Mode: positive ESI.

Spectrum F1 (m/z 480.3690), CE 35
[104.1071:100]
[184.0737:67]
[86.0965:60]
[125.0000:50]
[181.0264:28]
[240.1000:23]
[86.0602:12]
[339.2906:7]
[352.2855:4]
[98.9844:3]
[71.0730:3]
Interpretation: Low-mass fragments fit 104.1071 C5H14NO+, 86.0965 C5H12N+, 86.0602 C4H8NO+. Possible markers: 104.1071 (choline). The spectrum may be mixed. Elutes at 2.6 min.

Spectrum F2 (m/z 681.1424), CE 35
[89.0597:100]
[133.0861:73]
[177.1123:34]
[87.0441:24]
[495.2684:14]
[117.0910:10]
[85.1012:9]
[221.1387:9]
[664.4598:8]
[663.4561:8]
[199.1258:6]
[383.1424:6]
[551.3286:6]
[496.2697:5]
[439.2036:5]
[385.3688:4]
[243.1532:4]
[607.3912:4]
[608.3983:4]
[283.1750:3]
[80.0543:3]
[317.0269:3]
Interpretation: Low-mass fragments fit 117.0910 C6H13O2+, 89.0597 C4H9O2+, 87.0441 C4H7O2+, 85.1012 C6H13+. Possible markers: 89.0597 (polyethylene glycol unit). The spectrum may be mixed. Elutes at 2.6 min.

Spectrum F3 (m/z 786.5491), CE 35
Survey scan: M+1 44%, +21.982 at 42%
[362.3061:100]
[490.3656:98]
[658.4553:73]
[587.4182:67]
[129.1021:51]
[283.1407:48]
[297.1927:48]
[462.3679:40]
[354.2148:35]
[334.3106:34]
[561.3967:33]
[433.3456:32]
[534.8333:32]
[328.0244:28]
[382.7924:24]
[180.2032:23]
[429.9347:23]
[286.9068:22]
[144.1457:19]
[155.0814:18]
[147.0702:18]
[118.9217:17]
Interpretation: Low-mass fragments fit 155.0814 C7H11N2O2+, 129.1021 C6H13N2O+. Elutes at 2.6 min.

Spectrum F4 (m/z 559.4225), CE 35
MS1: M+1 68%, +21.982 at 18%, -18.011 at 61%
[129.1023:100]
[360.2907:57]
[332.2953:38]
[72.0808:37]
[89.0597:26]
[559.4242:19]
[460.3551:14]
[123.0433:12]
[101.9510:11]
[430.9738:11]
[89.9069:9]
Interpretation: Ranked ion formulas (unconfirmed): C32H55N4O4+ (score 0.24, explains 81%). Low-mass fragments fit 129.1023 C6H13N2O+, 89.0597 C4H9O2+, 72.0808 C4H10N+. Possible markers: 89.0597 (polyethylene glycol unit). Elutes at 2.6 min.

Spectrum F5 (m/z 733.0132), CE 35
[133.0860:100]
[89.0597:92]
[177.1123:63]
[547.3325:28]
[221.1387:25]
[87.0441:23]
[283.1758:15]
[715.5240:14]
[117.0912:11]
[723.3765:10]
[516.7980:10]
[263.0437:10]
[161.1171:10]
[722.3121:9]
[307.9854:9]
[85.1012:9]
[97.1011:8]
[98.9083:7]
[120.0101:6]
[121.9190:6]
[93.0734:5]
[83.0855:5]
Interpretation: Low-mass fragments fit 161.1171 C8H17O3+, 117.0912 C6H13O2+, 97.1011 C7H13+, 89.0597 C4H9O2+, 87.0441 C4H7O2+, 85.1012 C6H13+. Possible markers: 89.0597 (polyethylene glycol unit). The spectrum may be mixed. Elutes at 2.6 min.

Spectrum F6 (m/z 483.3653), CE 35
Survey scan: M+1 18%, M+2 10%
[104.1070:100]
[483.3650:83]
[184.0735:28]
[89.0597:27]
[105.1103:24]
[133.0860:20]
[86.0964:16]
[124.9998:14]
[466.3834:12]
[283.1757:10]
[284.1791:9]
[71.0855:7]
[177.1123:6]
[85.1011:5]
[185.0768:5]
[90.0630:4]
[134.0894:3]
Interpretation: Likely the lipid LPC O-16:0 (C24H52NO6P, [M+H]+). What was isolated is the M+1 isotope of that ion. Estimated probability 0.78. Elutes at 2.6 min.

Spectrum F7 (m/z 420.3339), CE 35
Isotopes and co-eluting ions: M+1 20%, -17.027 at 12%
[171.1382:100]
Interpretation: Tentatively Triethylene glycol bis(2-ethylhexanoate), CCCCC(CC)C(=O)OCCOCCOCCOC(=O)C(CC)CCCC (C22H42O6, [M+NH4]+). Estimated probability 0.60. Elutes at 2.6 min.
Assigned peaks: 171.1382 C10H19O2+
Candidates for C22H42O6 [M+NH4]+, with the chance of each: 0.60 Triethylene glycol bis(2-ethylhexanoate), CCCCC(CC)C(=O)OCCOCCOCCOC(=O)C(CC)CCCC; 0.40 none of these

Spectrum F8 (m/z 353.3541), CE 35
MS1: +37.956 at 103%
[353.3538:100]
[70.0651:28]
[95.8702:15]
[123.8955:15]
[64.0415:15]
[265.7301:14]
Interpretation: Ion formula C22H45N2O+; adduct and structure open. This scan alone may not settle the call. Elutes at 2.6 min.

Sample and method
Source: Homo sapiens
MS platform: Obitrap ID-X Tribrid
Sample metadata: clinical group: deceased body donor; decomposition stage: Fresh; method: reversed-phase C18, positive ESI, lipidomics; material: tibial bone; time: 2-10 days (fresh, pre-placement)
Title: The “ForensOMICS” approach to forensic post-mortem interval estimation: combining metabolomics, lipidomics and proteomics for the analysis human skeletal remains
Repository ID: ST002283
